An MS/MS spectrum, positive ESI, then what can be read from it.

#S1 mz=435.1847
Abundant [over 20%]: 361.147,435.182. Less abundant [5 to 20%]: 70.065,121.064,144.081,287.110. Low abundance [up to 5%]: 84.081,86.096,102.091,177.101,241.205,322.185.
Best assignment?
Small ions: 144.081 C10H10N+, 86.096 C5H12N+, 84.081 C5H10N+, 70.065 C4H8N+. No confident formula. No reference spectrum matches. Eluted at 0.8 min.

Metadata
Listed for the study as a whole: Homo sapiens, Solanum lycopersicum
Acquired on: Q Exactive
Group: mixture percent fecal 1_fecal 2_tomato_serum: 50_50_0_0
Method: C18-polar chromatography, positive mode, Q Exactive
Material: mixture of extracts
Extract: 70/30 methanol/water, SPE
Project: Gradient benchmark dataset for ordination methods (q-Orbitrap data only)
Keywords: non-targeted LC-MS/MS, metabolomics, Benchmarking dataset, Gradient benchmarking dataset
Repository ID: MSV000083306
